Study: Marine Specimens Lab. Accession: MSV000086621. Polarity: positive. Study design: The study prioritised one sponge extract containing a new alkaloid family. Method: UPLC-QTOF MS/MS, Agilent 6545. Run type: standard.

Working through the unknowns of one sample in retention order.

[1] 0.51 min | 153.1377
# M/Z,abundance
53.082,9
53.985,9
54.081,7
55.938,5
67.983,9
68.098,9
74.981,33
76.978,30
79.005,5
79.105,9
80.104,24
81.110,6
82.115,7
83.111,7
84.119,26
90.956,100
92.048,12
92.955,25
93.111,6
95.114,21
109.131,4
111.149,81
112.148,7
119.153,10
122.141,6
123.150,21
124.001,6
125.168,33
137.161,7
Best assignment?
Ion formula C9H17N2+; adduct and structure open. A better scan would help confirm this. Much of the strong signal is not assigned to this ion.

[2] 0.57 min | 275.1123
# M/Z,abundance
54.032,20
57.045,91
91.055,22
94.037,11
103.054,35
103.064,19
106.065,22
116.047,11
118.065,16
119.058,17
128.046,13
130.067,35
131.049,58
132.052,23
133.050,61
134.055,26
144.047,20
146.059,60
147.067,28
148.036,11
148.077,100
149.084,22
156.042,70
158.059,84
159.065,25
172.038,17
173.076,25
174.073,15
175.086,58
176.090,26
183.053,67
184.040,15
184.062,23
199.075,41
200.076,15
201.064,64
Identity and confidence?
By mass alone: 118.065 C8H8N+, 106.065 C7H8N+, 103.054 C8H7+, 57.045 C2H5N2+.

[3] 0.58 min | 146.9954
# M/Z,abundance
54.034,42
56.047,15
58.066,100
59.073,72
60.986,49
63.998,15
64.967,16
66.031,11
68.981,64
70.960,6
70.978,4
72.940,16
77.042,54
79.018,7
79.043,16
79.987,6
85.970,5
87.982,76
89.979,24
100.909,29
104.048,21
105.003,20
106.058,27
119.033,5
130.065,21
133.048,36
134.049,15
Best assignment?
Reads as inorganic or metal-containing ion. A better scan would help confirm this. Confidence 0.77.

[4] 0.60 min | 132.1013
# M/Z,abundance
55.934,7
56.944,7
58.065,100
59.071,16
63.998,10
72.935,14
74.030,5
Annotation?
Ion C6H14NO2+, likely [M+H]+ of C6H13NO2; structure open. Likely class: Carboxylic acids and derivatives. Confidence 0.73.
Annotated peaks: 58.065 C3H8N+

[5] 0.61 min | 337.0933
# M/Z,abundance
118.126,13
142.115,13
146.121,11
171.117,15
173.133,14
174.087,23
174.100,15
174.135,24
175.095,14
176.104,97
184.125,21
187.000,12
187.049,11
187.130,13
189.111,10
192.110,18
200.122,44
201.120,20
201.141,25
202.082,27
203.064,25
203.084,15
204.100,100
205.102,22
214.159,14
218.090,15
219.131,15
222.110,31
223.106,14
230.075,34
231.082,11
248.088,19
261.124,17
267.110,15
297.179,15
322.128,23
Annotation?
By mass alone: 173.133 C13H17+, 171.117 C13H15+.

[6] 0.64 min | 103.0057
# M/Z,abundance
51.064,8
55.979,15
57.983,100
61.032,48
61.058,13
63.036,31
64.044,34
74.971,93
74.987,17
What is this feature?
Reads as inorganic or metal-containing ion. A better scan would help confirm this. Confidence 0.77.

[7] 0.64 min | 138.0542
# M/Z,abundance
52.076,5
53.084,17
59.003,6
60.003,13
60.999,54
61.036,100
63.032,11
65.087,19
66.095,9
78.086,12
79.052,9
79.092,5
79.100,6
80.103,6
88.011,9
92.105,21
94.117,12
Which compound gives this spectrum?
Ion formula C7H8NO2+; adduct and structure open. A better scan would help confirm this. Much of the strong signal is not assigned to this ion.

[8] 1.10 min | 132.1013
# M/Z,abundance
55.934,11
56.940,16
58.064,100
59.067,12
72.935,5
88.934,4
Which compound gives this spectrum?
Ion C6H14NO2+, likely [M+H]+ of C6H13NO2; structure open. Likely class: Carboxylic acids and derivatives. Confidence 0.73.
Annotated peaks: 58.064 C3H8N+

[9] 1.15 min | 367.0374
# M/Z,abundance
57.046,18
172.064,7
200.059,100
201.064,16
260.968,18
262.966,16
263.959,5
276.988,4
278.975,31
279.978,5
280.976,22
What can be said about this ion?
Ion formula probably C14H16BrN4O3+. A better scan would help confirm this. Confidence 0.70.
Annotated peaks: 278.975 C11H8BrN2O2+

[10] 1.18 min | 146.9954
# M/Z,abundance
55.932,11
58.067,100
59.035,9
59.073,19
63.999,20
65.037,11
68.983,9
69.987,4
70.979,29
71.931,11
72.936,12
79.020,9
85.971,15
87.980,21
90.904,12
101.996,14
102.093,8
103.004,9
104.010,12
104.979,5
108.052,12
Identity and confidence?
Reads as inorganic or metal-containing ion. A better scan would help confirm this. Confidence 0.76.

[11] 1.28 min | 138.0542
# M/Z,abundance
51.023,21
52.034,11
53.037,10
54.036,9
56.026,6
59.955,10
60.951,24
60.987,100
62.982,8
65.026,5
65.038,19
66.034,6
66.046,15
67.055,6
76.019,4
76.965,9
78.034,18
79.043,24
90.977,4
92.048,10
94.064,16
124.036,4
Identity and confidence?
Ion formula C7H8NO2+; adduct and structure open. Much of the strong signal is not assigned to this ion.

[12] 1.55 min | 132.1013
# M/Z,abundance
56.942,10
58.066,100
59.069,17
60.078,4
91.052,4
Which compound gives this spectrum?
Ion formula C6H14NO2+; adduct and structure open. Likely class: Carboxylic acids and derivatives. A better scan would help confirm this. Confidence 0.98.
Annotated peaks: 58.066 C3H8N+

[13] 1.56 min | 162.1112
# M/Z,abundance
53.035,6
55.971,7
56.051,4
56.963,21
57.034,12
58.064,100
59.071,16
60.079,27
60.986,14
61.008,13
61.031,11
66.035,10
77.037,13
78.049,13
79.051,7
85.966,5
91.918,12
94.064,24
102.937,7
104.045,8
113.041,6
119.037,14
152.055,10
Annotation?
Ion formula probably C7H16NO3+. Confidence 0.86.
Annotated peaks: 56.051 C3H6N+; 57.034 C3H5O+; 58.064 C3H8N+; 60.079 C3H10N+; 66.035 C4H4N+; 94.064 C6H8N+

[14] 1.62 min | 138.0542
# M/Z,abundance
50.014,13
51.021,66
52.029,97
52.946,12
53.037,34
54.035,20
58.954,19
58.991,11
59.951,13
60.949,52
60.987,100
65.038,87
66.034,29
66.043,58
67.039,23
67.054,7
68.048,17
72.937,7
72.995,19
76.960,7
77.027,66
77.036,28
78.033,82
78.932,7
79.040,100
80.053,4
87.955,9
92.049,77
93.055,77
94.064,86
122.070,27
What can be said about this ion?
Ion formula C7H8NO2+; adduct and structure open. A better scan would help confirm this. Much of the strong signal is not assigned to this ion.

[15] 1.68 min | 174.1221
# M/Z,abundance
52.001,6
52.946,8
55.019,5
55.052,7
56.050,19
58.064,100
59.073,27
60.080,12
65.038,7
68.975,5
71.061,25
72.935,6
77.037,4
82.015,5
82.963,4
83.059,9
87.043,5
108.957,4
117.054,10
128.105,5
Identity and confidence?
Ion formula probably C7H16N3O2+. Confidence 0.83.
Annotated peaks: 55.019 C3H3O+; 56.050 C3H6N+; 58.064 C3H8N+; 60.080 C3H10N+; 65.038 C5H5+; 71.061 C3H7N2+
